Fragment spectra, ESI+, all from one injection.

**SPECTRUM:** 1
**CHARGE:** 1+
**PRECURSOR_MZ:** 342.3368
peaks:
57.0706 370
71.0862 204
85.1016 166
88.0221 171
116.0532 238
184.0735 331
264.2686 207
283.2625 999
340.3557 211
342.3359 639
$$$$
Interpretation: Losses from the precursor: C3H9N to 283.2625. Small ions: 85.1016 C6H13+, 71.0862 C5H11+. Formula: undetermined. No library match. Retention time: 290 s.

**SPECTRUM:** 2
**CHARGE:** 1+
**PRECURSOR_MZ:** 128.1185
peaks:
59.0611 164 [C2H7N2+]
70.0657 265 [C4H8N+]
82.0656 287 [C5H8N+]
83.0608 84 [C4H7N2+]
84.0449 999
84.0812 272 [C5H10N+]
85.0764 108 [C4H9N2+]
87.0557 96
111.0919 382 [C6H11N2+]
126.1024 87
$$$$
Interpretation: The ion is C6H14N3+. Retention time: 288 s.

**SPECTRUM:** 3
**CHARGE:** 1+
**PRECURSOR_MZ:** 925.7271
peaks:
67.0548 498 [C5H7+]
69.0704 246 [C5H9+]
79.0547 233 [C6H7+]
81.0704 514 [C6H9+]
83.0859 152 [C6H11+]
91.0545 208 [C7H7+]
93.0703 178 [C7H9+]
95.0858 373 [C7H11+]
109.1012 132 [C8H13+]
925.7229 999 [C59H98NaO6+ (precursor)]
$$$$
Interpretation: Ion formula probably C59H98NaO6+. Retention time: 289 s.

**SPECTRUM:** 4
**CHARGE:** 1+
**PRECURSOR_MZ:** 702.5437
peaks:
55.0549 232 [C4H7+]
67.0548 209 [C5H7+]
69.0705 300 [C5H9+]
81.0703 243 [C6H9+]
83.0860 195 [C6H11+]
95.0858 219 [C7H11+]
184.0731 426 [C5H15NO4P+]
339.2885 999
340.2918 201
364.2602 273
$$$$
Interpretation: The ion is C39H77NO7P+. Class: Glycerophospholipids. Retention time: 288 s.

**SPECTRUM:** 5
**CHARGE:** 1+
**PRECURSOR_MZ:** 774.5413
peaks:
60.0815 54 [C3H10N+]
67.0548 47 [C5H7+]
81.0704 39
86.0969 271 [C5H12N+]
95.0859 34
120.9662 86
124.9999 202 [C2H6O4P+]
164.0082 69
184.0733 999 [C5H15NO4P+]
185.0769 41
$$$$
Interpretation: Ion formula probably C45H77NO7P+. This scan alone may not settle the call. Retention time: 282 s.

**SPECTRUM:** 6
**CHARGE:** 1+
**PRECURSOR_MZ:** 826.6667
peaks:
60.0815 57 [C3H10N+]
71.0735 64
71.0861 95 [C5H11+]
85.1016 58 [C6H13+]
86.0968 440 [C5H12N+]
124.9998 203
146.9817 97 [C2H5NaO4P+]
184.0732 999
185.0767 61
767.5904 61
$$$$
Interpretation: Ion formula probably C46H94NNaO7P+. Class: Glycerophospholipids. Another ion of the same compound would help confirm this. Retention time: 283 s.

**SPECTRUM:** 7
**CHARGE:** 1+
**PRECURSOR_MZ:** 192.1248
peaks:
58.0657 329 [C3H8N+]
105.0700 265
109.0761 343 [C6H9N2+]
110.0715 327 [C5H8N3+]
123.9643 372
135.0440 999
146.0961 359
149.0815 383
150.1020 317 [C8H12N3+]
151.0977 305 [C7H11N4+]
$$$$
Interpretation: Ion formula probably C9H14N5+. Retention time: 289 s.

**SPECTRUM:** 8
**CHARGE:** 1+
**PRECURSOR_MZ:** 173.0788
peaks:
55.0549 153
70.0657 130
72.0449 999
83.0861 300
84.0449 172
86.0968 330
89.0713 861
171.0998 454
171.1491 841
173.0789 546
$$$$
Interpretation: Small ions: 70.0657 C4H8N+. Formula: undetermined. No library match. Retention time: 287 s.

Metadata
MS platform: Q Exactive Plus
This injection: run type: blank; method: C8 reverse phase, positive mode ddMS2, Q Exactive Plus
Project: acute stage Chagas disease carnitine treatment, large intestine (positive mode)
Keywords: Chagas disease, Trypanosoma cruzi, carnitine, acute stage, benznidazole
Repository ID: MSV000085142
